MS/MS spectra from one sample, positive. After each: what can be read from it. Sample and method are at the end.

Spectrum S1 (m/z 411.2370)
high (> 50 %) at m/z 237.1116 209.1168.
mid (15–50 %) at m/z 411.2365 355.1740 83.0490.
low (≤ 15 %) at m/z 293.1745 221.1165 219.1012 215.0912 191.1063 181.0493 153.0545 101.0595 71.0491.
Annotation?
Tentative composition C22H35O7+. Estimated probability 0.82. RT 8.9 min.
Fragment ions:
  71.0491: C4H7O+
  83.0490: C5H7O+
  101.0595: C5H9O2+
  153.0545: C8H9O3+
  181.0493: C9H9O4+
  191.1063: C12H15O2+
  209.1168: C12H17O3+
  215.0912: C10H15O5+
  219.1012: C13H15O3+
  221.1165: C13H17O3+
  237.1116: C13H17O4+
  293.1745: C17H25O4+
  355.1740: C18H27O7+ loss of C4H8
  411.2365: C22H35O7+ (precursor)

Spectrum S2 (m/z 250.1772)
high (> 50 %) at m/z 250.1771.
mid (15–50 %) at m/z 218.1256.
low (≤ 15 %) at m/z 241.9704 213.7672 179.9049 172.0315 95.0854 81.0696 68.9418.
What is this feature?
The ion is C13H25NNaO2+. Another ion of the same compound would help confirm this. RT 9.0 min.

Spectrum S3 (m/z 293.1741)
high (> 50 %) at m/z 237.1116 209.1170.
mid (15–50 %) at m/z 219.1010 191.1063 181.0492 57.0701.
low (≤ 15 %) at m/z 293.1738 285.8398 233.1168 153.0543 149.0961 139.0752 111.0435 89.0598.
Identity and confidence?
Losses from the precursor: C4H8 to 237.1116. Candidate ion formulas, none certain: C17H25O4+ (89% of fragment height). The first would be C17H24O4 as [M+H]+. Assuming C17H25O4+: fragments: 237.1116 C13H17O4+, 233.1168 C14H17O3+, 219.1010 C13H15O3+, 209.1170 C12H17O3+, 191.1063 C12H15O2+, 181.0492 C9H9O4+, 153.0543 C8H9O3+, 149.0961 C10H13O+, 139.0752 C8H11O2+, 111.0435 C6H7O2+, 57.0701 C4H9+. RT 9.0 min.

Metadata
Organism: Bacteroides thetaiotaomicron
Treatment: alkyne palmitic acid
Strain: VPI-5482
Genotype: wild type
Method: positive mode, data-dependent MS2
Study: Labeled B. thetaiotaomicron sphingolipids and host systems
